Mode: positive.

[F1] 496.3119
strong (>30%): 127.112 [C8H15O+] 167.143 [C11H19O+]
medium (5-30%): 109.101 [C8H13+] 113.060 [C6H9O2+] 131.070 [C6H11O3+] 149.132 [C11H17+] 217.159 [C15H21O+] 223.170 [C14H23O2+] 235.169 [C15H23O2+] 253.179 [C15H25O3+] 271.190 [C15H27O4+] 289.201 [C15H29O5+]
weak (<5%): 123.117 [C9H15+] 205.159 [C14H21O+]
Annotation?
Tentative composition C23H46NO10+. This ion alone may not settle the call. RT = 4.1 min

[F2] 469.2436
strong (>30%): 85.029 [C4H5O2+] 121.101 [C9H13+] 215.107 [C14H15O2+] 253.158 [C18H21O+] 271.169 [C18H23O2+ (loss of C6H14O7)] 289.179 [C18H25O3+ (loss of C6H12O6)] 307.191 [C18H27O4+ (loss of C6H10O5)] 317.084
medium (5-30%): 95.086 [C7H11+] 123.081 [C8H11O+] 151.075 [C9H11O2+] 197.096 [C14H13O+] 227.143 [C16H19O+] 233.117 [C14H17O3+]
Best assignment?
Likely formula C24H36O9 ([M+H]+, ion C24H37O9+). RT = 3.9 min

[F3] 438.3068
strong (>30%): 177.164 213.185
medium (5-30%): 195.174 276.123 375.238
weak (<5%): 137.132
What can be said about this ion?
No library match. Ranked ion formulas (unconfirmed): C21H44NO8+ (90% of fragment height). If right, neutral C21H40O8, [M+NH4]+. Under C21H44NO8+: assigned ions: 375.238 C19H35O7+, 213.185 C13H25O2+, 195.174 C13H23O+, 177.164 C13H21+, 137.132 C10H17+. RT = 4.7 min

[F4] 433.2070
strong (>30%): 127.039 169.122 [C10H17O2+] 193.122 [C12H17O2+] 211.133 [C12H19O3+] 217.122 [C14H17O2+] 235.133 [C14H19O3+ (loss of C6H14O7)] 253.143 [C14H21O4+ (loss of C6H12O6)]
medium (5-30%): 95.086 [C7H11+] 109.029 [C6H5O2+] 121.065 [C8H9O+] 143.070 [C7H11O3+] 147.117 [C11H15+] 207.138 [C13H19O2+] 229.143 [C12H21O4+]
Annotation?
Likely formula C20H32O10 ([M+H]+, ion C20H33O10+). RT = 4.4 min

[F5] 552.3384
strong (>30%): 168.066 [C8H10NO3+]
medium (5-30%): 109.029 [C6H5O2+] 127.039 140.071 [C7H10NO2+] 143.107 [C8H15O2+] 163.112 [C11H15O+] 165.091 [C10H13O2+] 177.128 [C12H17O+] 177.164 [C13H21+] 186.076 [C8H12NO4+] 195.174 [C13H23O+] 205.122 [C13H17O2+] 213.185 [C13H25O2+] 223.133 [C13H19O3+]
Annotation?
Tentative composition C26H50NO11+. RT = 4.4 min.
Candidates, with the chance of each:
- 0.16 CC1(O)CCCC2(C)CCC(C(C)(C)OC3OC(COC4OCC(O)(CO)C4O)C(O)C(O)C3O)CC12 as [M+NH4]+
- 0.12 CCCCCCCCOC1OC(CO)C(O)C(OC2OC(CO)C(O)C(O)C2OCC(C)C)C1NC(C)=O as [M+H]+
- 0.72 not listed

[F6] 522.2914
strong (>30%): 175.148 [C13H19+] 271.169 [C18H23O2+] 289.180 307.190
medium (5-30%): 73.029 [C3H5O2+] 85.029 [C4H5O2+] 115.039 [C5H7O3+] 133.101 [C10H13+] 147.065 [C6H11O4+] 147.117 [C11H15+] 173.133 [C13H17+] 187.148 [C14H19+] 193.159 [C13H21O+] 325.201 [C18H29O5+ (loss of C6H15NO6)]
Best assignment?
Likely formula C24H40O11 ([M+NH4]+, ion C24H44NO11+). RT = 3.9 min

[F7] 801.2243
strong (>30%): 177.055 [C10H9O3+]
medium (5-30%): 145.028 [C9H5O2+] 343.081 [C18H15O7+] 367.081 [C20H15O7+] 385.091 [C20H17O8+] 409.092 [C22H17O8+] 451.102 [C24H19O9+] 463.124 [C22H23O11+] 469.113 [C24H21O10+] 487.124 [C24H23O11+] 543.128 [C30H23O10+] 561.139 [C30H25O11+] 663.170 [C34H31O14+ (loss of C4H10O5)] 681.180 [C34H33O15+ (loss of C4H8O4)]
What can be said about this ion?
Tentatively COc1cc(C=CC(=O)OC2C(c3c(O)c(C4OC(CO)C(O)C(O)C4O)c(O)c4c(=O)cc(-c5ccc(O)c(OC)c5)oc34)OC(CO)C(O)C2O)ccc1O or a related isomer (C38H40O19, [M+H]+). Class: Flavonoids. RT = 4.8 min.
Candidates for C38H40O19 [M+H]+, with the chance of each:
- 0.18 COc1cc(C=CC(=O)OC2C(c3c(O)c(C4OC(CO)C(O)C(O)C4O)c(O)c4c(=O)cc(-c5ccc(O)c(OC)c5)oc34)OC(CO)C(O)C2O)ccc1O
- 0.14 COc1cc(C=CC(=O)OC2C(c3c(O)c(C4OC(CO)C(O)C(O)C4O)c4oc(-c5ccc(O)c(OC)c5)cc(=O)c4c3O)OC(CO)C(O)C2O)ccc1O
- 0.68 not listed

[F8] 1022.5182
strong (>30%): 133.101 [C10H13+] 191.143 [C13H19O+]
medium (5-30%): 71.050 [C4H7O+] 121.101 [C9H13+] 123.081 [C8H11O+] 173.132 [C13H17+]
weak (<5%): 97.065 [C6H9O+] 135.081 [C9H11O+]
What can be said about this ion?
Tentative composition C48H80NO22+. This ion alone may not settle the call. RT = 4.8 min

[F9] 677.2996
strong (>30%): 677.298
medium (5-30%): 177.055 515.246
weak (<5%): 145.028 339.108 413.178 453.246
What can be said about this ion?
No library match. Formula: undetermined. Neutral losses: C6H10O5 to 515.246. RT = 4.6 min

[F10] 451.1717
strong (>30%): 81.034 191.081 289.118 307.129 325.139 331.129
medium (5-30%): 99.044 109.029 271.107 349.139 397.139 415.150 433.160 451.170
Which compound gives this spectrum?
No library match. Ranked ion formulas (unconfirmed): C21H27N2O9+ (100% of fragment height). If right, neutral C21H26N2O9, [M+H]+. Under C21H27N2O9+: fragment formulas: 433.160 C21H25N2O8+, 415.150 C21H23N2O7+, 397.139 C21H21N2O6+, 349.139 C17H21N2O6+, 331.129 C17H19N2O5+, 325.139 C15H21N2O6+, 307.129 C15H19N2O5+, 289.118 C15H17N2O4+, 271.107 C15H15N2O3+, 191.081 C10H11N2O2+, 109.029 C6H5O2+, 99.044 C5H7O2+, 81.034 C5H5O+. Neutral losses: 2 H2O to 415.150, 3 H2O to 397.139, C6H10O5 to 289.118, C6H12O6 to 271.107. RT = 4.4 min

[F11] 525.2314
strong (>30%): 525.230 [precursor]
medium (5-30%): 109.101 [C8H13+] 149.132 [C11H17+] 291.268 [C20H35O+] 309.279 [C20H37O2+] 327.289
weak (<5%): 81.070 [C6H9+] 85.065 [C5H9O+] 95.086 [C7H11+] 99.081 [C6H11O+] 123.117 [C9H15+] 163.148 [C12H19+] 164.070 273.258 [C20H33+]
Annotation?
Likely formula C24H38O11 ([M+Na]+, ion C24H38NaO11+). RT = 4.7 min

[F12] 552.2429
strong (>30%): 168.066 [C8H10NO3+]
medium (5-30%): 109.029 [C6H5O2+] 140.071 [C7H10NO2+] 163.112 [C11H15O+] 165.091 [C10H13O2+] 177.127 [C12H17O+] 186.076 [C8H12NO4+] 205.122 [C13H17O2+] 223.133 [C13H19O3+]
weak (<5%): 97.029 [C5H5O2+] 125.096 [C8H13O+] 127.039
Identity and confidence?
Tentative composition C27H38NO11+. RT = 4.4 min.
Candidates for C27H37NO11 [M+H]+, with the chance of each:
- 0.14 CC(=O)NC1C(OCCCCCC(=O)OCc2ccccc2)OC(COC(C)=O)C(OC(C)=O)C1OC(C)=O
- 0.07 CC(=O)NC1C(OC(C)(C)CCC(=O)OCc2ccccc2)OC(COC(C)=O)C(OC(C)=O)C1OC(C)=O
- 0.79 not listed

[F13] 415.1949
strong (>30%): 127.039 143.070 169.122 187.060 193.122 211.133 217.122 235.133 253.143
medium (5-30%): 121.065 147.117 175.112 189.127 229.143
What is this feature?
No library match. Formula: undetermined. Neutral losses: C6H10O5 to 253.143, C6H12O6 to 235.133. By mass alone: 147.117 C11H15+, 121.065 C8H9O+. RT = 4.3 min

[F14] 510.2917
strong (>30%): 145.049 [C6H9O4+] 151.112 [C10H15O+] 169.122 [C10H17O2+]
medium (5-30%): 85.029 [C4H5O2+] 97.029 [C5H5O2+] 123.117 [C9H15+] 127.039 133.101 [C10H13+] 153.127 [C10H17O+] 163.060 [C6H11O5+] 313.164 325.113 [C12H21O10+ (loss of C11H23NO)] 331.175 [C16H27O7+ (loss of C7H17NO4)] 510.298
What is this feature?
Tentative composition C23H44NO11+. RT = 4.5 min

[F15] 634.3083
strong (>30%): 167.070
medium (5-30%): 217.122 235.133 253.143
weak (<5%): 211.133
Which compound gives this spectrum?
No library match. Ranked ion formulas (unconfirmed): C29H48NO14+ (100% of fragment height). RT = 4.8 min

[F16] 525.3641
strong (>30%): 95.086 [C7H11+] 109.102 [C8H13+] 149.132 [C11H17+] 273.258 [C20H33+] 291.268 309.278
medium (5-30%): 81.070 [C6H9+] 85.065 [C5H9O+] 99.081 [C6H11O+] 123.117 [C9H15+] 137.132 [C10H17+] 163.148 [C12H19+] 177.164 [C13H21+] 335.095
Best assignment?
Likely formula C26H52O10 ([M+H]+, ion C26H53O10+). This scan alone may not settle the call. RT = 4.5 min

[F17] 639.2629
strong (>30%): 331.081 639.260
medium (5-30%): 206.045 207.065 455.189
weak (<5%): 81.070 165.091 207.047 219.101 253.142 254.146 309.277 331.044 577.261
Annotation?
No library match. Formula: undetermined. By mass alone: 81.070 C6H9+. RT = 4.8 min

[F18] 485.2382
strong (>30%): 83.050 [C5H7O+] 165.091 [C10H13O2+] 205.122 [C13H17O2+] 223.133 [C13H19O3+]
medium (5-30%): 85.029 [C4H5O2+] 101.060 [C5H9O2+] 127.039 145.049 [C6H9O4+] 163.111 [C11H15O+] 177.128 [C12H17O+] 193.122 [C12H17O2+] 227.091 [C11H15O5+] 245.102 [C11H17O6+] 485.245
Best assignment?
Ion formula C24H37O10+; adduct and structure open. Class: Fatty Acyls. This scan alone may not settle the call. RT = 4.4 min

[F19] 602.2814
strong (>30%): 167.070 [C9H11O3+] 193.086 [C11H13O3+] 405.191 [C22H29O7+ (loss of C6H15NO6)]
medium (5-30%): 151.075 [C9H11O2+] 163.075 [C10H11O2+] 177.091 [C11H13O2+] 179.070 [C10H11O3+] 181.086 [C10H13O3+] 233.117 [C14H17O3+] 237.112 [C13H17O4+] 323.127 [C20H19O4+] 355.154 387.180
weak (<5%): 602.288 [precursor]
What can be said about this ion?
Tentatively COc1cc(CC(CO)C(COC2OC(CO)C(O)C(O)C2O)Cc2cc(OC)c(O)c(OC)c2)cc(OC)c1O or a related isomer (C28H40O13, [M+NH4]+). Class: Lignan glycosides. RT = 4.3 min.
Candidates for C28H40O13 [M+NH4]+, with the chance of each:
- 0.23 COc1cc(CC(CO)C(COC2OC(CO)C(O)C(O)C2O)Cc2cc(OC)c(O)c(OC)c2)cc(OC)c1O
- 0.04 COCC(Cc1cc(OC)c(O)c(OC)c1)C(COC1OC(CO)C(O)C(O)C1O)Cc1cc(O)c(O)c(OC)c1
- 0.03 COc1cc(CC(CO)C(CO)Cc2cc(OC)c(OC3OC(CO)C(O)C(O)C3O)c(OC)c2)cc(OC)c1O
- 0.70 not listed

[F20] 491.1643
strong (>30%): 429.163 [C20H26N2NaO7+ (loss of CH2O3)] 491.164 [precursor]
medium (5-30%): 347.121 [C15H20N2NaO6+ (loss of C6H8O4)]
weak (<5%): 329.111 [C15H18N2NaO5+ (loss of C6H10O5)] 371.122 [C17H20N2NaO6+ (loss of C4H8O4)] 431.142 [C19H24N2NaO8+ (loss of C2H4O2)] 473.156
Which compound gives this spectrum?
Tentative composition C21H28N2NaO10+. This ion alone may not settle the call. RT = 4.5 min

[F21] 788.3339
strong (>30%): 127.039 193.122 [C12H17O2+] 211.133 [C12H19O3+] 217.122 [C14H17O2+] 235.133 [C14H19O3+] 253.143 [C14H21O4+]
medium (5-30%): 109.029 [C6H5O2+] 169.123 [C10H17O2+] 177.054 [C10H9O3+] 207.138 [C13H19O2+] 361.164 [C20H25O6+] 379.176 [C20H27O7+] 397.185 [C20H29O8+] 541.227 [C26H37O12+]
Identity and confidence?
Tentative composition C36H54NO18+. RT = 4.8 min

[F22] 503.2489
strong (>30%): 83.050 [C5H7O+] 101.060 [C5H9O2+] 127.039 145.050 [C6H9O4+] 165.091 [C10H13O2+] 205.122 [C13H17O2+] 223.133 [C13H19O3+] 245.102 [C11H17O6+]
medium (5-30%): 85.029 [C4H5O2+] 97.029 [C5H5O2+] 163.112 [C11H15O+] 177.127 [C12H17O+] 193.122 [C12H17O2+] 227.091 [C11H15O5+]
Best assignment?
Likely formula C24H38O11 ([M+H]+, ion C24H39O11+). RT = 4.4 min

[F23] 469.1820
strong (>30%): 191.082 [C10H11N2O2+] 307.129 [C15H19N2O5+ (loss of C6H10O5)] 325.139 [C15H21N2O6+ (loss of C6H8O4)]
medium (5-30%): 81.034 [C5H5O+] 99.044 [C5H7O2+] 109.029 [C6H5O2+] 289.118 [C15H17N2O4+ (loss of C6H12O6)] 331.129 [C17H19N2O5+ (loss of C4H10O5)] 349.139 [C17H21N2O6+ (loss of C4H8O4)] 389.170 [C20H25N2O6+ (loss of CH4O4)] 397.139 [C21H21N2O6+ (loss of H8O4)] 415.150 [C21H23N2O7+ (loss of 3 H2O)] 433.161 [C21H25N2O8+ (loss of 2 H2O)] 451.171 [C21H27N2O9+ (loss of H2O)]
Which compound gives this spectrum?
Tentative composition C21H29N2O10+. RT = 4.4 min

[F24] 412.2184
strong (>30%): 97.029 [C5H5O2+] 115.039 [C5H7O3+] 133.050 [C5H9O4+]
medium (5-30%): 69.034 [C4H5O+] 85.029 [C4H5O2+] 87.045 [C4H7O2+] 127.039 145.049 [C6H9O4+] 150.076 [C5H12NO4+] 163.060 [C6H11O5+]
weak (<5%): 167.107 [C10H15O2+]
What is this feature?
Tentatively CC(C)=CCCOC1OC(COC2OCC(O)(CO)C2O)C(O)C(O)C1O or a related isomer (C17H30O10, [M+NH4]+). Class: Fatty Acyls. RT = 4.3 min

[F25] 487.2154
strong (>30%): 487.212 [precursor]
medium (5-30%): 307.190 [C18H27O4+ (loss of C3H9NaO7)] 333.079 [C11H18NaO10+ (loss of C10H18O)] 335.095 [C11H20NaO10+ (loss of C10H16O)]
weak (<5%): 85.029 [C4H5O2+] 95.086 [C7H11+] 121.101 [C9H13+] 207.064 [C11H11O4+] 271.169 289.180 [C18H25O3+ (loss of C3H11NaO8)] 325.199 [C16H30NaO5+ (loss of C5H6O6)]
What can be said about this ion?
Tentative composition C21H36NaO11+. Class: Fatty Acyls. RT = 4.1 min

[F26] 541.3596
strong (>30%): 85.065 [C5H9O+] 289.253 [C20H33O+] 307.263 325.274
medium (5-30%): 81.070 [C6H9+] 95.086 [C7H11+] 99.081 [C6H11O+] 109.101 [C8H13+] 123.117 [C9H15+] 135.117 [C10H15+] 139.112 [C9H15O+] 183.138 [C11H19O2+] 295.263 [C19H35O2+] 343.285 [C20H39O4+ (loss of C6H14O7)]
Identity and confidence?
Likely formula C26H52O11 ([M+H]+, ion C26H53O11+). RT = 4.2 min

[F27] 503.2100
strong (>30%): 83.050 [C5H7O+] 503.210 [precursor]
medium (5-30%): 97.029 [C5H5O2+] 101.060 [C5H9O2+] 127.039 145.050 [C6H9O4+] 163.112 [C11H15O+] 165.091 [C10H13O2+] 177.127 [C12H17O+] 193.122 [C12H17O2+] 205.122 [C13H17O2+] 223.133 [C13H19O3+] 227.091 [C11H15O5+] 245.102 [C11H17O6+]
Annotation?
Likely formula C21H36O12 ([M+Na]+, ion C21H36NaO12+). Class: Fatty Acyls. This scan alone may not settle the call. RT = 4.4 min

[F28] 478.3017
strong (>30%): 159.102 [C8H15O3+] 253.180 [C15H25O3+]
medium (5-30%): 81.070 [C6H9+] 95.086 [C7H11+] 123.080 [C8H11O+] 133.101 [C10H13+] 141.091 [C8H13O2+] 147.117 [C11H15+] 149.132 [C11H17+] 167.106 [C10H15O2+] 183.138 [C11H19O2+] 185.117 [C10H17O3+] 217.159 [C15H21O+] 235.169 [C15H23O2+]
What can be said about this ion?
Likely formula C23H40O9 ([M+NH4]+, ion C23H44NO9+). RT = 4.7 min

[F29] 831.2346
strong (>30%): 207.065 [C11H11O4+]
medium (5-30%): 175.039 [C10H7O3+] 217.049 [C12H9O4+] 249.076 [C13H13O5+] 343.081 [C18H15O7+] 367.081 [C20H15O7+] 409.092 [C22H17O8+] 445.113 [C22H21O10+] 451.103 [C24H19O9+] 463.124 [C22H23O11+] 469.113 [C24H21O10+] 487.124 [C24H23O11+] 711.192 [C35H35O16+ (loss of C4H8O4)]
weak (<5%): 355.081 [C19H15O7+]
Which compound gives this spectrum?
Likely formula C39H42O20 ([M+H]+, ion C39H43O20+). Class: Flavonoids. RT = 4.7 min.
Candidates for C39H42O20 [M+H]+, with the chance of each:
- 0.10 COc1cc(-c2cc(=O)c3c(O)c(C4OC(CO)C(O)C(O)C4O)c(O)c(C4OC(CO)C(O)C(O)C4OC(=O)C=Cc4cc(OC)c(O)c(OC)c4)c3o2)ccc1O
- 0.90 not listed

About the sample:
Organism or sample type: Dischidia major
MS platform: Orbitrap Fusion
Material: leaf
Setting: botanical garden, adult live plants
Data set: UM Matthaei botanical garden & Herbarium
Keywords: Plant peptides
Repository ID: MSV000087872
